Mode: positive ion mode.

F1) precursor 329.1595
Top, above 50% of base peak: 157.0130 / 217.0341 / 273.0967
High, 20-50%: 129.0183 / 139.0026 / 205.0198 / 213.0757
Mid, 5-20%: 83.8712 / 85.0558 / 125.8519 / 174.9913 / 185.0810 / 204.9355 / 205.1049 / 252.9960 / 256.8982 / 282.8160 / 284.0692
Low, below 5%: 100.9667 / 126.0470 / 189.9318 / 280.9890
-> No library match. Formula candidates: C16H25O7+ (score 0.64, explains 56%). If right, neutral C16H24O7, [M+H]+. If C16H25O7+: peaks explained: 273.0967 C12H17O7+, 217.0341 C8H9O7+, 213.0757 C10H13O5+, 185.0810 C9H13O4+, 157.0130 C6H5O5+, 129.0183 C5H5O4+. Losses from the precursor: C4H8 to 273.0967. Observed at 25.9 min.

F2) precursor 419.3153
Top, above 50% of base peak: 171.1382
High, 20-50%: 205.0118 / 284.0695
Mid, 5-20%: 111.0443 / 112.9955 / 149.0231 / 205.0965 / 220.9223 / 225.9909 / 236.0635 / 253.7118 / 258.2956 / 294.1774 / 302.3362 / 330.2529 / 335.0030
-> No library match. No formula scored well. By mass alone: 171.1382 C10H19O2+, 111.0443 C6H7O2+. Observed at 31.0 min.

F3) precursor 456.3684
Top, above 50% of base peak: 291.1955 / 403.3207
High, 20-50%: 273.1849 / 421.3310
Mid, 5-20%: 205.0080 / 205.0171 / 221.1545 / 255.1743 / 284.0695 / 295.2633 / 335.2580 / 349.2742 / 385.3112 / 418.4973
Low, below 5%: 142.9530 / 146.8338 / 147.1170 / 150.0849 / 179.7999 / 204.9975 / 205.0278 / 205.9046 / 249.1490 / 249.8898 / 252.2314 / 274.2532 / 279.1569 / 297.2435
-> Ion C26H50NO5+, likely [M+NH4]+ of C26H46O5; structure open. Much of the strong signal is not assigned to this ion. Observed at 31.8 min.

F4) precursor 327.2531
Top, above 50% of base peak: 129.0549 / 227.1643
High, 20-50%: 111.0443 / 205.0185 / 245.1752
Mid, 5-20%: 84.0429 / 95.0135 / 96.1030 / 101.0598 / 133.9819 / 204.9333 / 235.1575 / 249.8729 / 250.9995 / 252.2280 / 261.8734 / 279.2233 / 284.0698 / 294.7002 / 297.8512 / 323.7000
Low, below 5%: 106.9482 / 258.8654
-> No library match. No formula scored well. By mass alone: 129.0549 C6H9O3+, 111.0443 C6H7O2+, 101.0598 C5H9O2+. Observed at 31.8 min.

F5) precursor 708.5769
Top, above 50% of base peak: 454.3524 [C26H48NO5+] / 472.3631 [C26H50NO6+]
High, 20-50%: 205.0176 / 708.5728 [C42H78NO7+ precursor]
Mid, 5-20%: 204.9308 / 205.0258 / 205.0330 / 205.0399 / 205.1028 / 236.1491 [C10H22NO5+] / 249.8677 / 252.2857 / 284.0692 / 286.3480 / 331.3280 / 356.0856 / 356.1648 / 358.9485 / 373.2613 / 418.4600 / 459.4744 / 497.1048 / 537.2312 / 550.6722 / 571.5413 / 585.5522 / 645.7778 / 693.1646
-> Ion formula probably C42H78NO7+. (p = 0.57). Observed at 32.1 min.

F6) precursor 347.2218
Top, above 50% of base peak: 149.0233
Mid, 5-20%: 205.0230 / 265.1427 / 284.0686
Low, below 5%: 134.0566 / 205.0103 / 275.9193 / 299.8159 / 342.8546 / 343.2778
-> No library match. Formula candidates: C21H31O4+ (score 0.43, explains 34%). Observed at 32.2 min.

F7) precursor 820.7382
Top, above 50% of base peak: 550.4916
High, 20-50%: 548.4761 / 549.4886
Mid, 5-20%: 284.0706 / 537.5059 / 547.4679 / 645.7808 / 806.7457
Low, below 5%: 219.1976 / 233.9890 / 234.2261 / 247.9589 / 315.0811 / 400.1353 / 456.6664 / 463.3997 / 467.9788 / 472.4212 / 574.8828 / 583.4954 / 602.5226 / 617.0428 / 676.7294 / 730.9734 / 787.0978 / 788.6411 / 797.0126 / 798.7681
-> Composition C51H98NO6+; not identified further. Observed at 32.3 min.

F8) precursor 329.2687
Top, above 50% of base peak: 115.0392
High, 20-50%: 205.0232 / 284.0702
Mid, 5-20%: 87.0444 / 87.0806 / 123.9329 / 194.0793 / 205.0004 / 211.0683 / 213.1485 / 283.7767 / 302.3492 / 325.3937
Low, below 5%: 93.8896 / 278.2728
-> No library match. No formula scored well. By mass alone: 115.0392 C5H7O3+, 87.0806 C5H11O+, 87.0444 C4H7O2+. Observed at 34.0 min.

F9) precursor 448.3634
Top, above 50% of base peak: 171.1380 [C10H19O2+] / 199.1694 [C12H23O2+]
Mid, 5-20%: 205.0367 / 205.0458 / 284.0702
Low, below 5%: 121.9365 / 126.9898 / 183.1989 / 185.0006 / 205.0272 / 205.0615 / 216.0099 / 242.7443 / 274.2472 / 339.8780 / 364.2621 / 385.4637 / 435.4259
-> Ion formula probably C24H50NO6+. (p = 0.69). Observed at 34.6 min.
Candidates for C24H46O6 [M+NH4]+, with the chance of each: 2-[2-(2-octanoyloxyethoxy)ethoxy]ethyl decanoate, CCCCCCCCCC(=O)OCCOCCOCCOC(=O)CCCCCCC: 0.15 | 2-[2-[2-(2-ethylhexanoyloxy)ethoxy]ethoxy]ethyl decanoate, CCCCCCCCCC(=O)OCCOCCOCCOC(=O)C(CC)CCCC: 0.07 | something else: 0.78

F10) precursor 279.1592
Top, above 50% of base peak: 149.0232
High, 20-50%: 205.0409
Mid, 5-20%: 167.0336 [C8H7O4+]
Low, below 5%: 111.0041 / 177.8201 / 184.0507 / 200.0816 / 204.9541 / 252.2578 / 255.7710 / 259.9877 / 263.9216
-> Ion C16H23O4+, likely [M+H]+ of C16H22O4; structure open. Class: Benzene and substituted derivatives. (p = 0.71). Observed at 34.9 min.
Candidates for C16H22O4 [M+H]+, with the chance of each: Diisobutyl phthalate, CC(C)COC(=O)c1ccccc1C(=O)OCC(C)C: 0.11 | Dibutyl phthalate, CCCCOC(=O)c1ccccc1C(=O)OCCCC: 0.04 | something else: 0.85

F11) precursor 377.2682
Top, above 50% of base peak: 149.0232
High, 20-50%: 265.1430 [C15H21O4+] / 279.1584 [C16H23O4+ loss of C7H14]
Mid, 5-20%: 113.1324 [C8H17+] / 167.0336 [C8H7O4+] / 205.0330 / 377.2660 [C23H37O4+ precursor]
Low, below 5%: 99.1168 [C7H15+] / 247.1333 / 261.1485 / 284.0691
-> Tentatively 2-O-decyl 1-O-pentyl benzene-1,2-dicarboxylate, CCCCCCCCCCOC(=O)c1ccccc1C(=O)OCCCCC or a related isomer (C23H36O4, [M+H]+). Class: Benzene and substituted derivatives. (p = 0.51). Observed at 35.4 min.

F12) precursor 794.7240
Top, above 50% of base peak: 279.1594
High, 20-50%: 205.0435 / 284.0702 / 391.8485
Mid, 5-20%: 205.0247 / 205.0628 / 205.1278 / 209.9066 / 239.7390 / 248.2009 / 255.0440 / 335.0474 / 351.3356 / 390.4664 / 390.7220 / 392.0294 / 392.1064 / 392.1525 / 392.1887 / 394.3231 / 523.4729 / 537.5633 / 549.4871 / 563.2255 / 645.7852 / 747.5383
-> Ion formula probably C49H96NO6+. A better scan would help confirm this. Observed at 36.0 min.

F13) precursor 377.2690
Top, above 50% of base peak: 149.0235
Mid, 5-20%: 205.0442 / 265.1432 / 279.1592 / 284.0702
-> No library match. Formula candidates: C23H37O4+ (score 0.39, explains 39%). Observed at 36.0 min.

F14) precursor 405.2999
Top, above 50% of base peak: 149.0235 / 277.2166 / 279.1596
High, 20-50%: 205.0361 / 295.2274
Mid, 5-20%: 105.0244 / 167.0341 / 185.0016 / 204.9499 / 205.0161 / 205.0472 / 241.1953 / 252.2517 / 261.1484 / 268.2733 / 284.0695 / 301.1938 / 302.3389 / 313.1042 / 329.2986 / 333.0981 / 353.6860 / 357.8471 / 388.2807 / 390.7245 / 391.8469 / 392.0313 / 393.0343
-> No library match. Formula candidates: C25H41O4+ (score 0.82, explains 48%). If right, neutral C25H40O4, [M+H]+. If C25H41O4+: fragments: 295.2274 C18H31O3+, 279.1596 C16H23O4+, 277.2166 C18H29O2+, 261.1484 C16H21O3+, 241.1953 C18H25+, 167.0341 C8H7O4+. Observed at 37.2 min.

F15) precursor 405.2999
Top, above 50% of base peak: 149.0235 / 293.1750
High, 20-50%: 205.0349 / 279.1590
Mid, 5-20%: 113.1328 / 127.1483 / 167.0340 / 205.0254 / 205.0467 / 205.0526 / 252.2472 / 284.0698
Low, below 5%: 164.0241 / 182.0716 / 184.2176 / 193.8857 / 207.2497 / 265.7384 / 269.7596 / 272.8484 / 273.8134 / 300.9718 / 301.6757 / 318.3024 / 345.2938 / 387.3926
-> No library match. Formula candidates: C25H41O4+ (score 0.82, explains 49%). If right, neutral C25H40O4, [M+H]+. If C25H41O4+: main product ions: 293.1750 C17H25O4+, 279.1590 C16H23O4+, 167.0340 C8H7O4+, 127.1483 C9H19+, 113.1328 C8H17+. Observed at 38.1 min.

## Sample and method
Organism or sample type: Chlorella sorokiniana
MS platform: LTQ Orbitrap
Preparation in this study: Microalgal cultures extracted with ethyl acetate, methanol, butanol, butanol:dichloromethane (1:1) or acetonitrile; analysed by LC-MS on an LTQ Orbitrap.
Extract: ethyl acetate
Material: culture
Study: Thesis - Chapter 3: Extraction Solvent
